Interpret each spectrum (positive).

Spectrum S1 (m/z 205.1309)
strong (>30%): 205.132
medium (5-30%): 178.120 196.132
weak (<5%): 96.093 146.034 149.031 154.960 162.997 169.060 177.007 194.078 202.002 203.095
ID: Best ion formula, uncertain: C10H18N2NaO+. A better scan would help confirm this. Retention time: 179 s.

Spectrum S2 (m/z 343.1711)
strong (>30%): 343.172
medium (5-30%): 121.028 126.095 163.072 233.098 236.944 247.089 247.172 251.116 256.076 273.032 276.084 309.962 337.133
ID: Best ion formula, uncertain: C15H28NaO7+. Another ion of the same compound would help confirm this. Retention time: 201 s.

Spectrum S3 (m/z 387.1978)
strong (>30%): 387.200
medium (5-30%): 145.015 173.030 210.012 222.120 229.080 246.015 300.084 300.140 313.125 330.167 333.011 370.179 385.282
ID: Best ion formula, uncertain: C17H32NaO8+. Another ion of the same compound would help confirm this. Retention time: 204 s.

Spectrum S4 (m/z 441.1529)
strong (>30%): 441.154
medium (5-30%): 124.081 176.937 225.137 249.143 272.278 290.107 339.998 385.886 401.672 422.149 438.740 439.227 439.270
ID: Best ion formula, uncertain: C22H26NaO8+. A better scan would help confirm this. Retention time: 208 s.

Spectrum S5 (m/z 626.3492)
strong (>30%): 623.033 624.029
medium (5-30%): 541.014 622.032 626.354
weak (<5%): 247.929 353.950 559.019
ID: Best ion formula, uncertain: C30H53NNaO11+. Another ion of the same compound would help confirm this. Some main peaks are unassigned, so the spectrum may be mixed. Retention time: 209 s.

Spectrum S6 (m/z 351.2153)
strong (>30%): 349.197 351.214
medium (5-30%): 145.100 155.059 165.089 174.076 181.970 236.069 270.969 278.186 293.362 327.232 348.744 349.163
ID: Best ion formula, uncertain: C20H31O5+. A better scan would help confirm this. Retention time: 216 s.

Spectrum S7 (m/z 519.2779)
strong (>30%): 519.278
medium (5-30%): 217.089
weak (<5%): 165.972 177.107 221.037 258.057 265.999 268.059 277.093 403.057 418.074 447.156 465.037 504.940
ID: Ion formula C23H44NaO11+; adduct and structure open. Another ion of the same compound would help confirm this. Retention time: 217 s.

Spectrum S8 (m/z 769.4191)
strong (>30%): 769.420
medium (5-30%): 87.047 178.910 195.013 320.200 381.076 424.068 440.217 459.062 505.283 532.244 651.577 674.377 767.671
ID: Best ion formula, uncertain: C34H66NaO17+. Another ion of the same compound would help confirm this. Retention time: 222 s.

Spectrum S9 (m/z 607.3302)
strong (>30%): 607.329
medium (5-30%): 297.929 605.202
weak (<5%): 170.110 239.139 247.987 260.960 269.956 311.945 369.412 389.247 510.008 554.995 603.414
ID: Best ion formula, uncertain: C27H52NaO13+. Another ion of the same compound would help confirm this. Retention time: 223 s.

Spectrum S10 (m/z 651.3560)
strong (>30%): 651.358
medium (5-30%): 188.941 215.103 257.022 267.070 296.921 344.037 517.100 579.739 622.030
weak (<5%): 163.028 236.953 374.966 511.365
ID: Ion formula C29H56NaO14+; adduct and structure open. Another ion of the same compound would help confirm this. Retention time: 226 s.

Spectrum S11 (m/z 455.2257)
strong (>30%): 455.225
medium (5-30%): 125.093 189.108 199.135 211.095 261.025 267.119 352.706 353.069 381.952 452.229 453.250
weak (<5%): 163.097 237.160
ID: Best ion formula, uncertain: C21H36NaO9+. A better scan would help confirm this. Retention time: 247 s.

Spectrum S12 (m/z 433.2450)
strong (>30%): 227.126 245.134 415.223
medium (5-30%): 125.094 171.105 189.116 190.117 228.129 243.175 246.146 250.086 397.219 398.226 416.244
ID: Best ion formula, uncertain: C21H37O9+. A better scan would help confirm this. Some main peaks are unassigned, so the spectrum may be mixed. Retention time: 248 s.

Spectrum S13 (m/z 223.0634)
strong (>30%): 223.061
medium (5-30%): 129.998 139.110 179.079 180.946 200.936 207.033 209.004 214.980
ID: Likely siloxane background ion. A better scan would help confirm this. Estimated probability 0.93. Retention time: 254 s.

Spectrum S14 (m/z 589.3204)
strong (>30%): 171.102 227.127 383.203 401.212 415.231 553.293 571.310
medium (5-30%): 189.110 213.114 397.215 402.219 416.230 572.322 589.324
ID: Ion formula C29H49O12+; adduct and structure open. A better scan would help confirm this. Retention time: 294 s.

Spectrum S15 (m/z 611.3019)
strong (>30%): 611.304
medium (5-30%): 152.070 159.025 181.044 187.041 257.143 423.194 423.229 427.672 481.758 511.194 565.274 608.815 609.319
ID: Best ion formula, uncertain: C29H48NaO12+. A better scan would help confirm this. Retention time: 295 s.

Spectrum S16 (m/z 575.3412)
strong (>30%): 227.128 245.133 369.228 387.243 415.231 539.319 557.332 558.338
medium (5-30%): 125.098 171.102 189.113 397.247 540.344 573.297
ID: Ion C29H51O11+, likely [M+H]+ of C29H50O11; structure open. Retention time: 298 s.

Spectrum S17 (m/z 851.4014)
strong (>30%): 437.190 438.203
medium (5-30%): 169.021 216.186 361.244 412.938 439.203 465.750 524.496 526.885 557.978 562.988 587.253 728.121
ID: Best ion formula, uncertain: C48H60NaO12+. A better scan would help confirm this. Estimated probability 0.77. Retention time: 303 s.
Ranked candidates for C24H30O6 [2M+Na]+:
Eplerenone, COC(=O)C1CC2=CC(=O)CCC2(C)C23OC2CC2(C)C(CCC24CCC(=O)O4)C13, p=0.30
not listed, p=0.70
Peak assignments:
m/z 438.203 C26H30O6+•
m/z 437.190 C33H25O+
m/z 216.186 C16H24+•

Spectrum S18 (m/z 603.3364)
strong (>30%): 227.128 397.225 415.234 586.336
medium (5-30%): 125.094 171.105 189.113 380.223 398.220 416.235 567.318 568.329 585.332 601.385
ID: Best ion formula, uncertain: C30H51O12+. Another ion of the same compound would help confirm this. Retention time: 305 s.

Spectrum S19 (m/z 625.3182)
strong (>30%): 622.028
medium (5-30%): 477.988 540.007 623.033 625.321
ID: Best ion formula, uncertain: C30H50NaO12+. Another ion of the same compound would help confirm this. Some main peaks are unassigned, so the spectrum may be mixed. Retention time: 306 s.

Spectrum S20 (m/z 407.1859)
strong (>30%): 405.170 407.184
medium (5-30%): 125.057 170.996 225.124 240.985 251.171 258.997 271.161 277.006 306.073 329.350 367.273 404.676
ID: Unknown. Retention time: 342 s.

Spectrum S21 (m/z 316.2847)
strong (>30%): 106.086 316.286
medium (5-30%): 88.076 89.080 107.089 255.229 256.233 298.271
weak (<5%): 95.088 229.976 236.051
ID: Ion C18H38NO3+, likely [M+H]+ of C18H37NO3; structure open. A better scan would help confirm this. Estimated probability 0.78. Retention time: 348 s.
Ranked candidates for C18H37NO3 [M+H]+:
N,N-bis(2-hydroxyethyl)tetradecanamide, CCCCCCCCCCCCCC(=O)N(CCO)CCO, p=0.30
not listed, p=0.70
Peak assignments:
m/z 316.286 precursor
m/z 106.086 C4H12NO2+
m/z 88.076 C4H10NO+

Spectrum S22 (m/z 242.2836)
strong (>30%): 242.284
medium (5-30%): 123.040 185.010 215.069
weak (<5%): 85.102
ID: Best ion formula, uncertain: C16H36N+. Retention time: 353 s.

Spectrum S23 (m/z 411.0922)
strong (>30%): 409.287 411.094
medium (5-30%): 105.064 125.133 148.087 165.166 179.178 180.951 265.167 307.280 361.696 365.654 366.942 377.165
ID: Best ion formula, uncertain: C20H15F3N2NaO3+. Another ion of the same compound would help confirm this. Retention time: 366 s.

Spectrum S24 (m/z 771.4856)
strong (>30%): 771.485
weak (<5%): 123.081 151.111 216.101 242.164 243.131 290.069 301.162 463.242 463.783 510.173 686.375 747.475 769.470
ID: Best ion formula, uncertain: C41H71O13+. A better scan would help confirm this. Retention time: 372 s.

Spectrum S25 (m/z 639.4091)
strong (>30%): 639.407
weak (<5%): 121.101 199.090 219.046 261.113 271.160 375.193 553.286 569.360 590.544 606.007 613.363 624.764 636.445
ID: Best ion formula, uncertain: C33H60NaO10+. A better scan would help confirm this. Retention time: 372 s.

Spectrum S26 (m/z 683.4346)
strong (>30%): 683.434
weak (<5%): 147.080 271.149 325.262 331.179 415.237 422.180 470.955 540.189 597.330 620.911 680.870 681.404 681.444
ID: Best ion formula, uncertain: C37H63O11+. A better scan would help confirm this. Retention time: 372 s.

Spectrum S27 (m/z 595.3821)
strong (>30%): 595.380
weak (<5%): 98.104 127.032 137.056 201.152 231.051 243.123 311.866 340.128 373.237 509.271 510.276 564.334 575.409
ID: Best ion formula, uncertain: C33H55O9+. A better scan would help confirm this. Retention time: 373 s.

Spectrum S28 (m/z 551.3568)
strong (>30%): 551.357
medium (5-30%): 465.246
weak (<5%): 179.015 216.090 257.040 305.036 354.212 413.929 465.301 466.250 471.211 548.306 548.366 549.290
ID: Best ion formula, uncertain: C29H52NaO8+. Another ion of the same compound would help confirm this. Retention time: 374 s.

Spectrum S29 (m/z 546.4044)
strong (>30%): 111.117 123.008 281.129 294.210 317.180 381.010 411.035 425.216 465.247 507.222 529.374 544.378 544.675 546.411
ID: Fragments with one fitting formula: 111.117 C8H15+. Retention time: 377 s.
